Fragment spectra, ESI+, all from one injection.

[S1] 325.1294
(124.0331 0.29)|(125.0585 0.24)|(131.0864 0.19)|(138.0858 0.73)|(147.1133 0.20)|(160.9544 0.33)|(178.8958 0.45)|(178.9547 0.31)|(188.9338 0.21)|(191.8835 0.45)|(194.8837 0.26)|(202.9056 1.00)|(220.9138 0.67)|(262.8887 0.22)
By mass alone: 147.1133 C6H15N2O2+, 131.0864 C10H11+. RT 29.3 min.

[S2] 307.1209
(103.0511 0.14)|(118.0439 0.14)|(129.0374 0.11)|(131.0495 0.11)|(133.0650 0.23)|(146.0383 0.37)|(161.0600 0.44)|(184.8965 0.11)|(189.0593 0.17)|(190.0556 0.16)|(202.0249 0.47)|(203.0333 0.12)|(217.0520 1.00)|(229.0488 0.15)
By mass alone: 133.0650 C9H9O+, 103.0511 C3H7N2O2+. RT 29.9 min.

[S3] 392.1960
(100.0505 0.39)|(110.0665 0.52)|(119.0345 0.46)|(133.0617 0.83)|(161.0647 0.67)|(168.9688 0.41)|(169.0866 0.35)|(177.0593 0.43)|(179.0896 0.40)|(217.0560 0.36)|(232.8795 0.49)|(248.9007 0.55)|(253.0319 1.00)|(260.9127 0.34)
By mass alone: 169.0866 C9H13O3+, 119.0345 C4H7O4+, 100.0505 C3H6N3O+. RT 28.2 min.

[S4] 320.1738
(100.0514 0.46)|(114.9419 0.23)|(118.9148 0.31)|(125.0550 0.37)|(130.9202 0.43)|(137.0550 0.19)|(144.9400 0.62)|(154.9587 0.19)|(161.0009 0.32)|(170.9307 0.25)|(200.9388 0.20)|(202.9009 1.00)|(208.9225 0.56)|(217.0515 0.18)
By mass alone: 100.0514 C3H6N3O+. RT 27.6 min.

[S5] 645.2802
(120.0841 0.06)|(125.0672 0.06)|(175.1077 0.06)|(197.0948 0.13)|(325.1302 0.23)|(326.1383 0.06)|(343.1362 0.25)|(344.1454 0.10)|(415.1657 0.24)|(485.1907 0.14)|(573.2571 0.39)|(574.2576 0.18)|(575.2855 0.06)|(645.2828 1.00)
No annotation. RT 29.2 min.

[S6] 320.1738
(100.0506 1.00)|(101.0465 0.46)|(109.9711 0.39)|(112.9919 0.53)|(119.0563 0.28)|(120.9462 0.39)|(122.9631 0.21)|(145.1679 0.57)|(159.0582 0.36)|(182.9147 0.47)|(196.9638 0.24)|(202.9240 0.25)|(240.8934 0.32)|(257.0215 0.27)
By mass alone: 100.0506 C3H6N3O+. RT 28.1 min.

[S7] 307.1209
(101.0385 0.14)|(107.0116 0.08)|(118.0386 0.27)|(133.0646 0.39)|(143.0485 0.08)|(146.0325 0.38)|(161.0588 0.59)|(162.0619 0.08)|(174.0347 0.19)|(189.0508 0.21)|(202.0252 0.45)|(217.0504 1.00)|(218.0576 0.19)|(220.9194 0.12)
By mass alone: 101.0385 C8H5+. RT 28.2 min.

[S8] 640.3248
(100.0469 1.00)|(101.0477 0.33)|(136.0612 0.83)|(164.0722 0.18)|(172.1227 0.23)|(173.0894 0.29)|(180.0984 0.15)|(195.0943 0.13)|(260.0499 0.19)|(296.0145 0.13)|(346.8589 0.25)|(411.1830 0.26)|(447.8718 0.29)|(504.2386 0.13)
No confident match or formula. RT 28.2 min.

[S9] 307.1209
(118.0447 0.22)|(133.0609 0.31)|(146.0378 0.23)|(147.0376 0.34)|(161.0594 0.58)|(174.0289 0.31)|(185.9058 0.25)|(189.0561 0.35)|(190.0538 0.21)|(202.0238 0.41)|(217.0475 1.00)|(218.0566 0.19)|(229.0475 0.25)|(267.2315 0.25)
No confident match or formula. RT 29.5 min.

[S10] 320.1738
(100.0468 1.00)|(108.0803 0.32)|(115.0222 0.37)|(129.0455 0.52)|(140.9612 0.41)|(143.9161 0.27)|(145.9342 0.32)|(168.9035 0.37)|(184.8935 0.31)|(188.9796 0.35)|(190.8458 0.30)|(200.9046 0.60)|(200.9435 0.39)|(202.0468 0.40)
By mass alone: 129.0455 C8H5N2+. RT 28.4 min.

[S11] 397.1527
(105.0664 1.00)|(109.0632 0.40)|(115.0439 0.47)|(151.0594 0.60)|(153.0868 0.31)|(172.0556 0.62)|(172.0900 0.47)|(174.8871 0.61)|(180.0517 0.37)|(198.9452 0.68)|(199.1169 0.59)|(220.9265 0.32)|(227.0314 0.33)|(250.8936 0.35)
By mass alone: 105.0664 C3H9N2O2+. RT 29.7 min.

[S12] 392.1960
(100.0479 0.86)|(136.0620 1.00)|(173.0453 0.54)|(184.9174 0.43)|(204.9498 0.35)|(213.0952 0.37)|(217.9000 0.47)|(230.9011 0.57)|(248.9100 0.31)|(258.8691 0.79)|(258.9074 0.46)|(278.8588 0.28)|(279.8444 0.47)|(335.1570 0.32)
By mass alone: 173.0453 C7H9O5+, 136.0620 C5H6N5+. RT 26.9 min.

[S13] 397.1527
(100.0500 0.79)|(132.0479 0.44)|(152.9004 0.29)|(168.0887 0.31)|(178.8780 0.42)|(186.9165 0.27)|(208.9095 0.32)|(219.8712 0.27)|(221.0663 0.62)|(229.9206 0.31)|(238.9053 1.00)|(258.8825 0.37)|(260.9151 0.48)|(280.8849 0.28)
By mass alone: 168.0887 C6H10N5O+. RT 28.9 min.

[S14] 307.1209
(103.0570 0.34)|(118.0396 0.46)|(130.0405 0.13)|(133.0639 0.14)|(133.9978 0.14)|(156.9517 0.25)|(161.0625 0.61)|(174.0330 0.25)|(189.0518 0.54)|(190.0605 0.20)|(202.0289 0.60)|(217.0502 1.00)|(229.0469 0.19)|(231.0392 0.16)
Mass differences fit C6H10O4 to 161.0625. By mass alone: 130.0405 C7H4N3+. RT 30.1 min.

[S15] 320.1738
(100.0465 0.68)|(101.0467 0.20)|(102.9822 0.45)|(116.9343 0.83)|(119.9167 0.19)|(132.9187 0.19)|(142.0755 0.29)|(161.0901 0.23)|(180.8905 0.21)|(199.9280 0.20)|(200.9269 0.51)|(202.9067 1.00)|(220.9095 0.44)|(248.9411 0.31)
No annotation. RT 28.7 min.

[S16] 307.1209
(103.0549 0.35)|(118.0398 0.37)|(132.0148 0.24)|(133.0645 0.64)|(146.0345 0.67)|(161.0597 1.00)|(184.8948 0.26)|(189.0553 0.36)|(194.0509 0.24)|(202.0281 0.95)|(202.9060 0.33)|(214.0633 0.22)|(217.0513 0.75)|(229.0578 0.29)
By mass alone: 103.0549 C8H7+. RT 29.4 min.

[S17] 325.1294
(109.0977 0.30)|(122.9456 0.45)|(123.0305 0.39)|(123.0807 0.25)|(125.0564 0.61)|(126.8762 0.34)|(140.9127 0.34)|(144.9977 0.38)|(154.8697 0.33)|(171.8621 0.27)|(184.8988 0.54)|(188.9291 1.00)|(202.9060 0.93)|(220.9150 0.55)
By mass alone: 123.0807 C8H11O+. RT 27.8 min.

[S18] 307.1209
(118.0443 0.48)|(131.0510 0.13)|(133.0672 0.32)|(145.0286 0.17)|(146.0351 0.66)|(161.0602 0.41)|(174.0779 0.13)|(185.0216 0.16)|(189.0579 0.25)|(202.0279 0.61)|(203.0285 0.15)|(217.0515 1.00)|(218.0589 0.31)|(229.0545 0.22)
By mass alone: 146.0351 C7H4N3O+. RT 28.0 min.

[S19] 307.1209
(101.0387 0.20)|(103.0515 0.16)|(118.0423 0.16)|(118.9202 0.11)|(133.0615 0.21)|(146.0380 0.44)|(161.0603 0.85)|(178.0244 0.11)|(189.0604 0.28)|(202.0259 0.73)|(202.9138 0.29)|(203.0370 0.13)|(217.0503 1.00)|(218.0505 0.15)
By mass alone: 101.0387 C8H5+. RT 27.2 min.

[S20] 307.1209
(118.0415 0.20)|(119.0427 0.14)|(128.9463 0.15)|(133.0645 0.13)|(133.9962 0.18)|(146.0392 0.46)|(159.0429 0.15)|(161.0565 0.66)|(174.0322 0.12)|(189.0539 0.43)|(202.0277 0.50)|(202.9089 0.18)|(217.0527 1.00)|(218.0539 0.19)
No annotation. RT 27.4 min.

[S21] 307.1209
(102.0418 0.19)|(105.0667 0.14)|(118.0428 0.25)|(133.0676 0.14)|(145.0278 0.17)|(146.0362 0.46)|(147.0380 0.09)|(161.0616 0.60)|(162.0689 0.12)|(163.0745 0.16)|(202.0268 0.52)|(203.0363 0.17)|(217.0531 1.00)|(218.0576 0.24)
Mass differences fit C6H10O4 to 161.0616. By mass alone: 105.0667 C3H9N2O2+. RT 29.2 min.

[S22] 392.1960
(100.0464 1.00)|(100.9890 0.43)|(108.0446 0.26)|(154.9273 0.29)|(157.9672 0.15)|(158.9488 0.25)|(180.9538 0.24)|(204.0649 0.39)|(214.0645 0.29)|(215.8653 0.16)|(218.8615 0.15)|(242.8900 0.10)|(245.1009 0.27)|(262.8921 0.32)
By mass alone: 108.0446 C6H6NO+. RT 28.1 min.

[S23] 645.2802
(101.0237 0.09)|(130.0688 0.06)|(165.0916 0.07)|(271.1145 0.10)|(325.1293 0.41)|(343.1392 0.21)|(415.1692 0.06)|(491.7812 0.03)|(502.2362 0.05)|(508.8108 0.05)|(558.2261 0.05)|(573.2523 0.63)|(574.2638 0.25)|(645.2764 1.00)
By mass alone: 165.0916 C10H13O2+, 101.0237 C4H5O3+. RT 29.0 min.

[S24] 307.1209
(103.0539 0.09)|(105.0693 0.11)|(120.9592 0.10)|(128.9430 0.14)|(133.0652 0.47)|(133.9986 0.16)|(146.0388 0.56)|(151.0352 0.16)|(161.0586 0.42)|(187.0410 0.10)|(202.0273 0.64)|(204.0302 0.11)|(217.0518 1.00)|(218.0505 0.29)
No annotation. RT 29.6 min.

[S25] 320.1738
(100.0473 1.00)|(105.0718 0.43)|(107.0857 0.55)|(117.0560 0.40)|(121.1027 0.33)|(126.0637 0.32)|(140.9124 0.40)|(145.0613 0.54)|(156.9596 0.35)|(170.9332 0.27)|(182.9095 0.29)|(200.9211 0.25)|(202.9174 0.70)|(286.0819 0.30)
By mass alone: 145.0613 C5H9N2O3+, 107.0857 C8H11+. RT 29.8 min.

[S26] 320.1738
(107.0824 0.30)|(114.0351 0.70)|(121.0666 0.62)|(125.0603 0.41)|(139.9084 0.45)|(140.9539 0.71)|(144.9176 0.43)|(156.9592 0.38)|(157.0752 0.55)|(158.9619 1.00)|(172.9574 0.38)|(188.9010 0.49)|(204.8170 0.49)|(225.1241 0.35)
By mass alone: 125.0603 C7H9O2+. RT 29.7 min.

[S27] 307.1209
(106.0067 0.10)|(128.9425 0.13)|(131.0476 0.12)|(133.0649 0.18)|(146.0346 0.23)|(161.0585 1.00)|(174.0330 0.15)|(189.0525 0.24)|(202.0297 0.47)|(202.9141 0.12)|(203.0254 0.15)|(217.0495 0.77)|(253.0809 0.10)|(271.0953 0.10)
By mass alone: 133.0649 C9H9O+. RT 29.0 min.

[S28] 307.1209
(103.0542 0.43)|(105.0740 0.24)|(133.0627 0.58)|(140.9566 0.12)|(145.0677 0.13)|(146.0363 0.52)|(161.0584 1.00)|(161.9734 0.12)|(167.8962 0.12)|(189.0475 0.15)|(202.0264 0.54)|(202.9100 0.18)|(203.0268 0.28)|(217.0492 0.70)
Mass differences fit C6H10O5 to 145.0677. By mass alone: 103.0542 C8H7+. RT 29.8 min.

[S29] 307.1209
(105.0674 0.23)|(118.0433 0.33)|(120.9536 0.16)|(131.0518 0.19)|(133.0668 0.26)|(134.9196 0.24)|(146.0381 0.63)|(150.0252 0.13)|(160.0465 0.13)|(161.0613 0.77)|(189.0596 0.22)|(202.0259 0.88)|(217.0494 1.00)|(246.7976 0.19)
Mass differences fit C6H10O4 to 161.0613. RT 28.1 min.

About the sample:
Listed for the study as a whole: Human, Rat, Mouse, Monkey
Mass spectrometer: 6530 QTOF/MS
This injection: material: liver microsomes; time: 4 h
Data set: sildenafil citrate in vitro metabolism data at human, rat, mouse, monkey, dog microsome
